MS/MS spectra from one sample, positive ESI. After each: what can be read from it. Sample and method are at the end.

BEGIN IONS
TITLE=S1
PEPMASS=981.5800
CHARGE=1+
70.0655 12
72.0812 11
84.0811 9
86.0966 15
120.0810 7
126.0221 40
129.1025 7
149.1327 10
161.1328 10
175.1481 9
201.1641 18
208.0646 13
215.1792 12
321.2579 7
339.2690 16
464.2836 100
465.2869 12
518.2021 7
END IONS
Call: By mass alone: 161.1328 C12H17+, 149.1327 C11H17+, 129.1025 C6H13N2O+, 120.0810 C8H10N+, 86.0966 C5H12N+, 84.0811 C5H10N+, 72.0812 C4H10N+, 70.0655 C4H8N+. No formula scored well. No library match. Retention 4.7 min.

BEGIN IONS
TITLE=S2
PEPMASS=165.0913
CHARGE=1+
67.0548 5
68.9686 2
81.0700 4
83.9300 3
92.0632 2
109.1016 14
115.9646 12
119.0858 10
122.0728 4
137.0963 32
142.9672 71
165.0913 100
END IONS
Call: Composition C10H13O2+; not identified further. Retention 4.4 min.

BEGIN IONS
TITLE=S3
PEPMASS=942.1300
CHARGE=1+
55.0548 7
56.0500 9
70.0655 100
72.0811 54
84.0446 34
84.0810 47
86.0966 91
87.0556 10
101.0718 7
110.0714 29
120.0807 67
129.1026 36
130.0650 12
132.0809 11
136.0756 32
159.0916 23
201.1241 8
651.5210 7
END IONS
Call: By mass alone: 159.0916 C10H11N2+, 136.0756 C8H10NO+, 132.0809 C9H10N+, 130.0650 C9H8N+, 129.1026 C6H13N2O+, 120.0807 C8H10N+, 110.0714 C5H8N3+, 87.0556 C3H7N2O+, 86.0966 C5H12N+, 84.0810 C5H10N+, 84.0446 C4H6NO+, 72.0811 C4H10N+, 70.0655 C4H8N+, 56.0500 C3H6N+, 55.0548 C4H7+. Possible markers: 159.0916 (tryptophan immonium), 136.0756 (tyrosine immonium), 120.0807 (phenylalanine immonium). No formula scored well. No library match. Retention 5.3 min.

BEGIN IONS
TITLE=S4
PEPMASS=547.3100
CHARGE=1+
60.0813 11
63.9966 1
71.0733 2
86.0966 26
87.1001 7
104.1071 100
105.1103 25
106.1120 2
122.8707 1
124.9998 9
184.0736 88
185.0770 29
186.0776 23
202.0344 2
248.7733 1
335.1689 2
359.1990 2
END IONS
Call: By mass alone: 104.1071 C5H14NO+, 86.0966 C5H12N+, 60.0813 C3H10N+. Possible markers: 104.1071 (choline). No formula scored well. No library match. Retention 6.1 min.

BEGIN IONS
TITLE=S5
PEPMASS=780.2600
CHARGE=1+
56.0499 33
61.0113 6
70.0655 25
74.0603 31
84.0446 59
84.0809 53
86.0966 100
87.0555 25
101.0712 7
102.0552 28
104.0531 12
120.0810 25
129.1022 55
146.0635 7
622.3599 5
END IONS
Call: By mass alone: 129.1022 C6H13N2O+, 120.0810 C8H10N+, 102.0552 C4H8NO2+, 101.0712 C4H9N2O+, 87.0555 C3H7N2O+, 86.0966 C5H12N+, 84.0809 C5H10N+, 84.0446 C4H6NO+, 74.0603 C3H8NO+, 70.0655 C4H8N+, 56.0499 C3H6N+. Possible markers: 120.0810 (phenylalanine immonium), 86.0966 (leucine or isoleucine immonium), 84.0809 (lysine or pipecolate immonium). No formula scored well. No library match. Retention 4.2 min.

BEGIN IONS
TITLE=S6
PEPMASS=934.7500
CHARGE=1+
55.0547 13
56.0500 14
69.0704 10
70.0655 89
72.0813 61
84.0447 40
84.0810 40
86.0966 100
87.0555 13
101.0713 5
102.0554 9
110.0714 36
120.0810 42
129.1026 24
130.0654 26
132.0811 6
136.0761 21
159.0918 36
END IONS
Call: By mass alone: 159.0918 C10H11N2+, 136.0761 C8H10NO+, 132.0811 C9H10N+, 130.0654 C9H8N+, 129.1026 C6H13N2O+, 120.0810 C8H10N+, 110.0714 C5H8N3+, 102.0554 C4H8NO2+, 87.0555 C3H7N2O+, 86.0966 C5H12N+, 84.0810 C5H10N+, 84.0447 C4H6NO+, 72.0813 C4H10N+, 70.0655 C4H8N+, 69.0704 C5H9+, 56.0500 C3H6N+, 55.0547 C4H7+. Possible markers: 159.0918 (tryptophan immonium), 136.0761 (tyrosine immonium), 130.0654 (indole methylene). No formula scored well. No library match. Retention 4.6 min.

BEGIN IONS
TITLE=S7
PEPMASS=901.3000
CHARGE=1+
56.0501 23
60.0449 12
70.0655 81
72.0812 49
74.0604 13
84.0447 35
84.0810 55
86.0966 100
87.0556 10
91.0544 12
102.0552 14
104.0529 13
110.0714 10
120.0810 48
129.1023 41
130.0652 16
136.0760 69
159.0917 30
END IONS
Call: By mass alone: 159.0917 C10H11N2+, 136.0760 C8H10NO+, 130.0652 C9H8N+, 129.1023 C6H13N2O+, 120.0810 C8H10N+, 110.0714 C5H8N3+, 102.0552 C4H8NO2+, 91.0544 C7H7+, 87.0556 C3H7N2O+, 86.0966 C5H12N+, 84.0810 C5H10N+, 84.0447 C4H6NO+, 74.0604 C3H8NO+, 72.0812 C4H10N+, 70.0655 C4H8N+, 60.0449 C2H6NO+, 56.0501 C3H6N+. Possible markers: 159.0917 (tryptophan immonium), 136.0760 (tyrosine immonium), 130.0652 (indole methylene). No formula scored well. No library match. Retention 4.7 min.

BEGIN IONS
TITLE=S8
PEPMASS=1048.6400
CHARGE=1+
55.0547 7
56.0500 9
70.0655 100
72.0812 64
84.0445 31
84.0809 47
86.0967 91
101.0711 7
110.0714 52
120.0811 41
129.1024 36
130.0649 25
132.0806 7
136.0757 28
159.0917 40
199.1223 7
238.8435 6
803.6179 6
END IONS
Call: By mass alone: 159.0917 C10H11N2+, 136.0757 C8H10NO+, 132.0806 C9H10N+, 130.0649 C9H8N+, 129.1024 C6H13N2O+, 120.0811 C8H10N+, 110.0714 C5H8N3+, 101.0711 C4H9N2O+, 86.0967 C5H12N+, 84.0809 C5H10N+, 84.0445 C4H6NO+, 72.0812 C4H10N+, 70.0655 C4H8N+, 56.0500 C3H6N+, 55.0547 C4H7+. Possible markers: 159.0917 (tryptophan immonium), 136.0757 (tyrosine immonium), 130.0649 (indole methylene). No formula scored well. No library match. Retention 4.7 min.

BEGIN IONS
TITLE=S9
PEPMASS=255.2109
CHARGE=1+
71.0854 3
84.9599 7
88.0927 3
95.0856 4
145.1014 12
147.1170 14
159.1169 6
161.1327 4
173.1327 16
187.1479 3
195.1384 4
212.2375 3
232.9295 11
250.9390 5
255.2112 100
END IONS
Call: Composition C19H27+; not identified further. This scan alone may not settle the call. Estimated probability 0.94. Retention 5.1 min.
Fragment ions: 255.2112: C19H27+ (precursor); 187.1479: C14H19+ (C5H8 lost); 173.1327: C13H17+ (C6H10 lost); 161.1327: C12H17+ (C7H10 lost); 159.1169: C12H15+ (C7H12 lost); 147.1170: C11H15+ (C8H12 lost); 145.1014: C11H13+ (C8H14 lost); 95.0856: C7H11+ (C12H16 lost); 71.0854: C5H11+ (C14H16 lost)

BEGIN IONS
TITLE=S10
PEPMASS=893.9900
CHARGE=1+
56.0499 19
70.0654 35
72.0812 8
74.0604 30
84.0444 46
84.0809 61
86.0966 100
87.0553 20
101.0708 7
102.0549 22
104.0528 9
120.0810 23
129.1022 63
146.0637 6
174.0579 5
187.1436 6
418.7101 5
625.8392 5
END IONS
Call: By mass alone: 129.1022 C6H13N2O+, 120.0810 C8H10N+, 102.0549 C4H8NO2+, 101.0708 C4H9N2O+, 87.0553 C3H7N2O+, 86.0966 C5H12N+, 84.0809 C5H10N+, 84.0444 C4H6NO+, 74.0604 C3H8NO+, 72.0812 C4H10N+, 70.0654 C4H8N+, 56.0499 C3H6N+. Possible markers: 120.0810 (phenylalanine immonium), 86.0966 (leucine or isoleucine immonium), 84.0809 (lysine or pipecolate immonium). No formula scored well. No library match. Retention 12.0 min.

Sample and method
Organism: Mus musculus
Mass spectrometer: Q Exactive
Material: gallbladder
Extract: methanol-water (1:1)
Method: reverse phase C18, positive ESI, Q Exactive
Project: ABX 3D Mouse Plates 1-16
Keywords: 3DMouse
Accession: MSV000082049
